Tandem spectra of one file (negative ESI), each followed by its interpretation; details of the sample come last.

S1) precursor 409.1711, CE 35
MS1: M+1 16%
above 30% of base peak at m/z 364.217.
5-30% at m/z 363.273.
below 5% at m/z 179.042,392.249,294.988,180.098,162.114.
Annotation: Ion formula probably C17H29O11-. This scan alone may not settle the call. Some main peaks are unassigned, so the spectrum may be mixed. Elutes at 1576 s.

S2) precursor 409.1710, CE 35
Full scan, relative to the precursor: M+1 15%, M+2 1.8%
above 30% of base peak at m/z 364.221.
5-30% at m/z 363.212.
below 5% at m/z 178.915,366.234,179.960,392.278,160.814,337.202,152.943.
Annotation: Ion formula C17H29O11-; adduct and structure open. This scan alone may not settle the call. Some main peaks are unassigned, so the spectrum may be mixed. Elutes at 1580 s.

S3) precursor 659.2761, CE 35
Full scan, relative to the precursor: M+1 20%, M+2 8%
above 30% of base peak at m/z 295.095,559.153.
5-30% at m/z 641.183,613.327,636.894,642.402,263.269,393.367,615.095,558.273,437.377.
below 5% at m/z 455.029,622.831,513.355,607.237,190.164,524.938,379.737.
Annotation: Candidate ion formulas, none certain: C40H39N2O7- 0.17. Elutes at 1582 s.

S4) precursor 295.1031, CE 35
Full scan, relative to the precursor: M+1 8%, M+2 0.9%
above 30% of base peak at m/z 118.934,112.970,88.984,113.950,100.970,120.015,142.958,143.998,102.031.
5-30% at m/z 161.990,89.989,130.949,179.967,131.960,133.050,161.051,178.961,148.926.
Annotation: Ion formula C11H19O9-; adduct and structure open. This scan alone may not settle the call. Some main peaks are unassigned, so the spectrum may be mixed. Elutes at 1582 s.

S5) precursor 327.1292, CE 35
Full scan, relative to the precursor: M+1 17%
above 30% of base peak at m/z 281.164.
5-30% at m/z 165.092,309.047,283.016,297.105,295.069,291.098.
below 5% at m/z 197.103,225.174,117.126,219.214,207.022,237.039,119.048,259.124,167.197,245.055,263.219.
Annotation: Ion formula probably C12H23O10-. Another ion of the same compound would help confirm this. Some main peaks are unassigned, so the spectrum may be mixed. Elutes at 1586 s.

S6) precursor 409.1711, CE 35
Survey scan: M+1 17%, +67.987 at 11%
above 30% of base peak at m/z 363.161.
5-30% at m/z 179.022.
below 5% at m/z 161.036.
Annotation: Ion formula probably C17H29O11-. Elutes at 1588 s.

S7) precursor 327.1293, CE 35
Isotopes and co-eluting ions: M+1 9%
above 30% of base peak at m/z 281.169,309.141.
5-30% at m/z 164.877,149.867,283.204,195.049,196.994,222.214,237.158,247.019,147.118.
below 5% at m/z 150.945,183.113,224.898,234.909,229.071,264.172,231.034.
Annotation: Ion formula probably C12H23O10-. Another ion of the same compound would help confirm this. Some main peaks are unassigned, so the spectrum may be mixed. Elutes at 1588 s.

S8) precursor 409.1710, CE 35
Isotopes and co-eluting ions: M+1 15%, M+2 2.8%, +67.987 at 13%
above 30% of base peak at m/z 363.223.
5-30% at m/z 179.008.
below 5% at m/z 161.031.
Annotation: Ion formula probably C17H29O11-. This scan alone may not settle the call. Some main peaks are unassigned, so the spectrum may be mixed. Elutes at 1590 s.

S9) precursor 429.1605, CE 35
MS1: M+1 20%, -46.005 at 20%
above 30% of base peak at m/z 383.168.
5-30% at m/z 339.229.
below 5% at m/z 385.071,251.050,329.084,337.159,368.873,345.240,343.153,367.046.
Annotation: Candidate ion formulas, none certain: C29H21N2O2- 0.55; C21H25N4O4S- 0.16. Elutes at 1593 s.

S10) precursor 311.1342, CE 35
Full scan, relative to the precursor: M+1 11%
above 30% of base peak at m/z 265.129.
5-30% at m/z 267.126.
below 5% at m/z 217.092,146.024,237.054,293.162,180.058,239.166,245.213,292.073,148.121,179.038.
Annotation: Ion formula probably C12H23O9-. (p = 0.65). Elutes at 1597 s.
Peaks: 265.129 = C11H21O7- loss of CH2O2

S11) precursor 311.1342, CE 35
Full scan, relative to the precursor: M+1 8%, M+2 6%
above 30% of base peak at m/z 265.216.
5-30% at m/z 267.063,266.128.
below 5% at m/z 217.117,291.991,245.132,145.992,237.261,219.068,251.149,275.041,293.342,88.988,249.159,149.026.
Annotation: Ion formula probably C12H23O9-. This scan alone may not settle the call. Some main peaks are unassigned, so the spectrum may be mixed. Elutes at 1602 s.

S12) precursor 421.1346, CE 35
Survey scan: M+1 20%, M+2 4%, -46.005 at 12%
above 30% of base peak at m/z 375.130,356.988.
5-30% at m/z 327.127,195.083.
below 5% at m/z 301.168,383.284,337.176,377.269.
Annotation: Ion formula probably C17H25O12-. (p = 0.83). Elutes at 1609 s.
Peaks: 375.130 = C16H23O10- loss of CH2O2

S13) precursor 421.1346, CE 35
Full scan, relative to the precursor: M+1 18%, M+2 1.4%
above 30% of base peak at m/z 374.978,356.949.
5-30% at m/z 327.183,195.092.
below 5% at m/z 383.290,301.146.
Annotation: Ion formula probably C17H25O12-. This scan alone may not settle the call. Some main peaks are unassigned, so the spectrum may be mixed. Elutes at 1614 s.

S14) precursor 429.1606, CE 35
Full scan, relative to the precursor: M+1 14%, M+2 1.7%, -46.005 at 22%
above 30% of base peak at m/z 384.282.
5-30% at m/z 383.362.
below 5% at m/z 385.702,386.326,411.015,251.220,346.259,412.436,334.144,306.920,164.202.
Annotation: Ion formula probably C16H29O13-. This scan alone may not settle the call. Some main peaks are unassigned, so the spectrum may be mixed. Elutes at 1620 s.

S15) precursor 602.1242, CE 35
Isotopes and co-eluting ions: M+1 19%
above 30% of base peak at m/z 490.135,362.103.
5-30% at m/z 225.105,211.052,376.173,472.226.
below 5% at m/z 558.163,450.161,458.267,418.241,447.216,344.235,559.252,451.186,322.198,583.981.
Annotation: Candidate ion formulas, none certain: C19H29N3O17P- 0.83. Top candidate: [M-H]- of C19H30N3O17P. If C19H29N3O17P-: fragments: 490.135 C16H29NO14P-, 376.173 C15H26N3O8-, 211.052 C12H7N2O2-. Elutes at 1622 s.

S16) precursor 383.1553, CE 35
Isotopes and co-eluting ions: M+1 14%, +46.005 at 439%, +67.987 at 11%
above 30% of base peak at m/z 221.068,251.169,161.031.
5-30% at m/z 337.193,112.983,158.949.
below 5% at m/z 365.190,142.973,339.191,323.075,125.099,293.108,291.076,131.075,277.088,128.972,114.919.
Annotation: Ion formula probably C15H27O11-. Elutes at 1622 s.

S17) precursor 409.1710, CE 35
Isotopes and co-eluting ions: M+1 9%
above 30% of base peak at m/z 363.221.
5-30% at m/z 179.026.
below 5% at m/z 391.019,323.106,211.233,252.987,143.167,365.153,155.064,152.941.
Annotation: Ion formula C17H29O11-; adduct and structure open. This scan alone may not settle the call. Some main peaks are unassigned, so the spectrum may be mixed. Elutes at 1624 s.

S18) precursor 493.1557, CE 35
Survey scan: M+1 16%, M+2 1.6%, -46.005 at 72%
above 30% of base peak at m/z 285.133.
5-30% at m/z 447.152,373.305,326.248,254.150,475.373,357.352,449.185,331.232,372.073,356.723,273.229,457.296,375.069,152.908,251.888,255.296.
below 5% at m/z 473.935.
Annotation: Ion formula probably C20H29O14-. (p = 0.54). Elutes at 1635 s.
Peaks: 285.133 = C14H21O6-; 447.152 = C19H27O12- loss of CH2O2

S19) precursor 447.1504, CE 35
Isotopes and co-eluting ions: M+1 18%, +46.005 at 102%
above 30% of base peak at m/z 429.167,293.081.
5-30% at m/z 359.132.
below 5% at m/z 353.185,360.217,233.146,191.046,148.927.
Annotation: Ion formula probably C19H27O12-. Another ion of the same compound would help confirm this. Some main peaks are unassigned, so the spectrum may be mixed. Elutes at 1638 s.

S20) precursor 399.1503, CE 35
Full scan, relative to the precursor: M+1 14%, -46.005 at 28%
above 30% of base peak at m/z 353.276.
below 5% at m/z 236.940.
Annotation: Ion formula probably C15H27O12-. This scan alone may not settle the call. Some main peaks are unassigned, so the spectrum may be mixed. Elutes at 1647 s.

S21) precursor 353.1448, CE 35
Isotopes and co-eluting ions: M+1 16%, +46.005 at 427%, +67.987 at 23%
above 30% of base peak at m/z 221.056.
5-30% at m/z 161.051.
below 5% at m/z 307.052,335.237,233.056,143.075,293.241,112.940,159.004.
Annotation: Ion formula probably C14H25O10-. This scan alone may not settle the call. Some main peaks are unassigned, so the spectrum may be mixed. Elutes at 1650 s.

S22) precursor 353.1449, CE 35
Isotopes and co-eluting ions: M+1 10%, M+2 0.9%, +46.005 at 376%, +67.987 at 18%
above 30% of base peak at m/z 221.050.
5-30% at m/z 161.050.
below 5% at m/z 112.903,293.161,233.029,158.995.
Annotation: Ion formula probably C14H25O10-. This scan alone may not settle the call. Elutes at 1652 s.

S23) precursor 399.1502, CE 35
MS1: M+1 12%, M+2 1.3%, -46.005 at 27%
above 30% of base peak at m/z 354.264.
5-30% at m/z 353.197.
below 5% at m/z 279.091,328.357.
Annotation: Ion formula probably C15H27O12-. This scan alone may not settle the call. Some main peaks are unassigned, so the spectrum may be mixed. Elutes at 1652 s.

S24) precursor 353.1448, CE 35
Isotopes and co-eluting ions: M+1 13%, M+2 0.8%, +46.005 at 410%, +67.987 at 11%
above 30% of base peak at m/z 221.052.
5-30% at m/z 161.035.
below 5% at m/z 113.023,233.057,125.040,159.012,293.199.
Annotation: Ion formula probably C14H25O10-. This scan alone may not settle the call. Elutes at 1653 s.

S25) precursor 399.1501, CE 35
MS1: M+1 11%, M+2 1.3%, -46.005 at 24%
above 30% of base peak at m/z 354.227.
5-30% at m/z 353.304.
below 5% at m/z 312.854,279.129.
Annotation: Ion formula probably C15H27O12-. This scan alone may not settle the call. Some main peaks are unassigned, so the spectrum may be mixed. Elutes at 1654 s.

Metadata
Listed for the study as a whole: Petroselinum crispum, blank sample
Instrument: LTQ-FT (Thermo Fisher Scientific)
Run details: cultivar: Paramount; organism: Petroselinum crispum; tissue: shoot; treatment: cultivation shelf grown, 34S labeled
Title: LC-MS analysis of parsley
Repository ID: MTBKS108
